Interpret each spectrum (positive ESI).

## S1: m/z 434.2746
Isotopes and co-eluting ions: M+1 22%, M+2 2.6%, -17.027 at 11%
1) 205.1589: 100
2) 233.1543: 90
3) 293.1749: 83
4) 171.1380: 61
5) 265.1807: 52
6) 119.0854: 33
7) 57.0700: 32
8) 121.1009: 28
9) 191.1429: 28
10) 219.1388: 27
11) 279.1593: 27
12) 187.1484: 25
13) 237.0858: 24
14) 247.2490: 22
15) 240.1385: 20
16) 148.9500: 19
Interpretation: Small ions: 171.1380 C10H19O2+, 121.1009 C9H13+, 119.0854 C9H11+, 57.0700 C4H9+. No formula scored well. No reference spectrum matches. Observed at 0.7 min. Energy setting: 50.

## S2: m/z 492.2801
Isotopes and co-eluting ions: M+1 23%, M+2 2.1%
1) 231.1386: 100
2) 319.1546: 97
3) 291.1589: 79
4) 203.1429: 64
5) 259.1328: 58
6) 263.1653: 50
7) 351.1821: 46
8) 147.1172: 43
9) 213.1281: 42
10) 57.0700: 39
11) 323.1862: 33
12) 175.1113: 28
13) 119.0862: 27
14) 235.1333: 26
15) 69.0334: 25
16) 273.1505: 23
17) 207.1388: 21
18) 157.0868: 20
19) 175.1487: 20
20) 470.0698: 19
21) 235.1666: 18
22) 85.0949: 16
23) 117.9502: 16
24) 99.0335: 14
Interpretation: Small ions: 69.0334 C4H5O+, 57.0700 C4H9+. No formula scored well. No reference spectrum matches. Observed at 0.7 min. Energy setting: 50.

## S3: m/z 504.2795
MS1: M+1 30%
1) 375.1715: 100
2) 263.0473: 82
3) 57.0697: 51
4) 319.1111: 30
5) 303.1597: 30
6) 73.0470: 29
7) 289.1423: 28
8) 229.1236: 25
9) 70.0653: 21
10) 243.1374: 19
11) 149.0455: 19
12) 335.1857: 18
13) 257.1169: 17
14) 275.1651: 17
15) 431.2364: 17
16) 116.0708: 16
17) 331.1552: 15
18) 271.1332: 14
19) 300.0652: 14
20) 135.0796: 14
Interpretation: Small ions: 149.0455 C6H5N4O+, 116.0708 C5H10NO2+, 70.0653 C4H8N+, 57.0697 C4H9+. Possible markers: 70.0653 (proline immonium). No formula scored well. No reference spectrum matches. Observed at 0.7 min. Energy setting: 50.

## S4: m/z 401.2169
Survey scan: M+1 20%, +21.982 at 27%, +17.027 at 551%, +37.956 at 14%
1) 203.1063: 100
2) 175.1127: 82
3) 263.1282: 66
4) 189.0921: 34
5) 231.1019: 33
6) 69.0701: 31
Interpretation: Composition C20H33O8+; not identified further. This scan alone may not settle the call. Observed at 0.7 min. Energy setting: 50.

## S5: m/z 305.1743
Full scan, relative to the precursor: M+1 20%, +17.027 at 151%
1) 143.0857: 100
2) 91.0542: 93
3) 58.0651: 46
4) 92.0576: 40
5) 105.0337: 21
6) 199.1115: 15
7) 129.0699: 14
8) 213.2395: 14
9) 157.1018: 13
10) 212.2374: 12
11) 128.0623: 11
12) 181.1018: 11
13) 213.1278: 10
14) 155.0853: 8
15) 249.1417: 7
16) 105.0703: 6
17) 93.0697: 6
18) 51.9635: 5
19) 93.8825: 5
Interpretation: C18H25O4+; most likely C18H24O4 as [M+H]+. No structure assigned. Confidence 0.84. Observed at 0.7 min. Energy setting: 50.
Assigned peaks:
  91.0542: C7H7+
  93.0697: C7H9+
  105.0337: C7H5O+
  105.0703: C8H9+
  128.0623: C10H8+•
  129.0699: C10H9+
  143.0857: C11H11+
  155.0853: C12H11+
  157.1018: C12H13+
  199.1115: C14H15O+
  213.1278: C15H17O+ (loss of C3H8O3)

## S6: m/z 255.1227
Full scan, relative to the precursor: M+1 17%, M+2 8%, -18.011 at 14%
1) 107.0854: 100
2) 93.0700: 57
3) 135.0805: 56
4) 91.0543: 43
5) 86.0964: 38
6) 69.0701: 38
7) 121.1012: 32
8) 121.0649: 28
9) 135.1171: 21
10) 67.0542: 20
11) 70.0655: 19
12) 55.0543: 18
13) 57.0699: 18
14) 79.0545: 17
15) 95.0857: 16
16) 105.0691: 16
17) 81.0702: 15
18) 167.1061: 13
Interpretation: Neutral losses: C6H10O5 to 93.0700. Small ions: 135.1171 C10H15+, 135.0805 C9H11O+, 121.1012 C9H13+, 121.0649 C8H9O+, 107.0854 C8H11+, 95.0857 C7H11+, 93.0700 C7H9+, 91.0543 C7H7+, 86.0964 C5H12N+, 81.0702 C6H9+, 79.0545 C6H7+, 70.0655 C4H8N+, 69.0701 C5H9+, 67.0542 C5H7+, 57.0699 C4H9+, 55.0543 C4H7+. Possible markers: 91.0543 (benzyl or tropylium), 86.0964 (leucine or isoleucine immonium), 70.0655 (proline immonium). No formula scored well. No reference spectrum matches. Observed at 0.8 min. Energy setting: 50.

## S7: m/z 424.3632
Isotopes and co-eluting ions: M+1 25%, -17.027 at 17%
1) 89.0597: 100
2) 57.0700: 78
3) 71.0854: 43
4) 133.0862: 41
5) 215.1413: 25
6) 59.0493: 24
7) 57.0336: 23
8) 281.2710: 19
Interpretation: Tentatively Laureth-5, CCCCCCCCCCCCOCCOCCOCCOCCOCCO or a related isomer (C22H46O6, [M+NH4]+). Confidence 0.54. Observed at 0.8 min. Energy setting: 50.
Ranked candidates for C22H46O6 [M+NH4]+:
  Laureth-5, CCCCCCCCCCCCOCCOCCOCCOCCOCCO, p=0.54
  CCCCCCCCC(C)CCOCCOCCOCCOCCOCCO, p=0.05
  CCCCCCC(C)CCCCOCCOCCOCCOCCOCCO, p=0.04
  CCCCCC(C)CCCCCOCCOCCOCCOCCOCCO, p=0.04
  not listed, p=0.33
Assigned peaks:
  57.0336: C3H5O+
  57.0700: C4H9+
  59.0493: C3H7O+
  71.0854: C5H11+

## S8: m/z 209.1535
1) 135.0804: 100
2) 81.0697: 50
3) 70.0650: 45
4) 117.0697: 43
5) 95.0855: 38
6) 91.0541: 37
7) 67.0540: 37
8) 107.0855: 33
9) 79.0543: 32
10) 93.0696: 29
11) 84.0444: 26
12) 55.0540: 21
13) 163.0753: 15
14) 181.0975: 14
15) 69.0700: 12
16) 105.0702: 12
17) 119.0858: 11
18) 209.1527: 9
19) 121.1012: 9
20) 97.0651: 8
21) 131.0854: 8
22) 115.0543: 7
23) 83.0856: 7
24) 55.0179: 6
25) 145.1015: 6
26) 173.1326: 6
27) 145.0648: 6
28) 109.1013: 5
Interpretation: Small ions: 135.0804 C9H11O+, 121.1012 C9H13+, 119.0858 C9H11+, 107.0855 C8H11+, 105.0702 C8H9+, 97.0651 C6H9O+, 95.0855 C7H11+, 93.0696 C7H9+, 91.0541 C7H7+, 83.0856 C6H11+, 81.0697 C6H9+, 79.0543 C6H7+, 69.0700 C5H9+, 67.0540 C5H7+, 55.0540 C4H7+, 55.0179 C3H3O+. Possible markers: 91.0541 (benzyl or tropylium). No formula scored well. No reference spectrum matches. The spectrum may be mixed. Observed at 0.8 min. Energy setting: 50.

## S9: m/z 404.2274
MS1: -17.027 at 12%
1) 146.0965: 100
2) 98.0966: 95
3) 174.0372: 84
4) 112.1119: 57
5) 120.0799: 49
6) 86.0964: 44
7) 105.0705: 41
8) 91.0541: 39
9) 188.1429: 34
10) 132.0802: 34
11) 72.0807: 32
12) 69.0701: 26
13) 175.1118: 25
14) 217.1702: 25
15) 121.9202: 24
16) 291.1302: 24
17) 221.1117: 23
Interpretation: Small ions: 146.0965 C10H12N+, 132.0802 C9H10N+, 112.1119 C7H14N+, 98.0966 C6H12N+, 91.0541 C7H7+, 86.0964 C5H12N+, 72.0807 C4H10N+, 69.0701 C5H9+. Possible markers: 91.0541 (benzyl or tropylium), 86.0964 (leucine or isoleucine immonium). No formula scored well. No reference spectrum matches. Observed at 0.8 min. Energy setting: 50.

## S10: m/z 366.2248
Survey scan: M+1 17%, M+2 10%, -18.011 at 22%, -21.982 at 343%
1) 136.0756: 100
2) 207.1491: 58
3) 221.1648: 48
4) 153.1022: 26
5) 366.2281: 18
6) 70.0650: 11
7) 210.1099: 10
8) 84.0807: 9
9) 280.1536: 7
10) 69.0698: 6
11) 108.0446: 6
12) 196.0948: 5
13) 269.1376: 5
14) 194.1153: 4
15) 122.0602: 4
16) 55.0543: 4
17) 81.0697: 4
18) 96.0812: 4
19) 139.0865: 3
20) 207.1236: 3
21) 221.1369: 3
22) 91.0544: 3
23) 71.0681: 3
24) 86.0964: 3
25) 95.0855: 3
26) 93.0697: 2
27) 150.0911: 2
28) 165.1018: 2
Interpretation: Composition C18H33NNaO5+; not identified further. Another ion of the same compound would help confirm this. Much of the strong signal is not assigned to this ion. Observed at 0.8 min. Energy setting: 50.

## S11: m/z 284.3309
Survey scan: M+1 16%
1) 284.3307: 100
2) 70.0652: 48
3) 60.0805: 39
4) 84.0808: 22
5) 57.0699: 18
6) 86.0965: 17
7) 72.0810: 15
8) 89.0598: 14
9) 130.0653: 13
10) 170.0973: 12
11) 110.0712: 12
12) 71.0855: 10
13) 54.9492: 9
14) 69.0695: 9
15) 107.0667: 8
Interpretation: Composition C19H42N+; not identified further. Observed at 0.8 min. Energy setting: 50.

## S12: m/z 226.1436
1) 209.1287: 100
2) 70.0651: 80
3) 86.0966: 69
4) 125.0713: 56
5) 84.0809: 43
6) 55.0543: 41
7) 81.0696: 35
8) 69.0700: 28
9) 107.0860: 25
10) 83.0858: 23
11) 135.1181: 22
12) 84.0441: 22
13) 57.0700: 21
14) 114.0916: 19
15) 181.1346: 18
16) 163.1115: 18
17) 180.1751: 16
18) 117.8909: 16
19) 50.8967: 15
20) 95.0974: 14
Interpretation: Best ion formula, uncertain: C12H20NO3+. Another ion of the same compound would help confirm this. Confidence 0.89. The spectrum may be mixed. Observed at 0.8 min. Energy setting: 50.
Assigned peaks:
  55.0543: C4H7+
  57.0700: C4H9+
  69.0700: C5H9+
  81.0696: C6H9+
  83.0858: C6H11+
  107.0860: C8H11+
  163.1115: C11H15O+ (loss of CH5NO2)

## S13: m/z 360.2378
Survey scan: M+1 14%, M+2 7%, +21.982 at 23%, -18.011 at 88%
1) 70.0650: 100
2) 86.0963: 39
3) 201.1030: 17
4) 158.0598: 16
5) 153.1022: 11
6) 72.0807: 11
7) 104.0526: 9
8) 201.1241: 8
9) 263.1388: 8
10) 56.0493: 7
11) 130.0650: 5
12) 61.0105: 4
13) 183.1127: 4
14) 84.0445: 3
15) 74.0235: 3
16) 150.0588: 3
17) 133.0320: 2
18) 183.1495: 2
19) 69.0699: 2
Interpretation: Best ion formula, uncertain: C18H34NO6+. This spectrum alone may not be enough to confirm it. Confidence 0.82. Observed at 0.8 min. Energy setting: 50.
Assigned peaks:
  158.0598: C10H8NO+

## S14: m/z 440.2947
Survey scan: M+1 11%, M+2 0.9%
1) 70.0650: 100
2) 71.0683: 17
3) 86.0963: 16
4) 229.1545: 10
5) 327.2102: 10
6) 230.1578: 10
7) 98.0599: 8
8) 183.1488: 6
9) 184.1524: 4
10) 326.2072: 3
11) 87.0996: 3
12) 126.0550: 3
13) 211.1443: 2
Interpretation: C22H39N4O5+; most likely C22H38N4O5 as [M+H]+. No structure assigned. Likely class: Polypeptides. The selected precursor is its M+1 isotope peak. Confidence 0.93. Observed at 0.9 min. Energy setting: 50.

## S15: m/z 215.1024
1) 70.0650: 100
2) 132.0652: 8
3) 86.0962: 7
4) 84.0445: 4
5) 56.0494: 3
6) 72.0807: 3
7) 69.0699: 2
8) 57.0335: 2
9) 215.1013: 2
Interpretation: Small ions: 132.0652 C5H10NO3+, 86.0962 C5H12N+, 70.0650 C4H8N+. Possible markers: 70.0650 (proline immonium). No formula scored well. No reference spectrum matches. The spectrum may be mixed. Observed at 1.4 min. Energy setting: 50.

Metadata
Organism: Escherichia coli
Mass spectrometer: Thermo Orbitrap Exploris 240
Run details: time: 2 h; material: culture supernatant; treatment: untreated growth control; strain: clinical isolate; sample source: E coli bacteria medium supernatant; timepoint: 2h
Project: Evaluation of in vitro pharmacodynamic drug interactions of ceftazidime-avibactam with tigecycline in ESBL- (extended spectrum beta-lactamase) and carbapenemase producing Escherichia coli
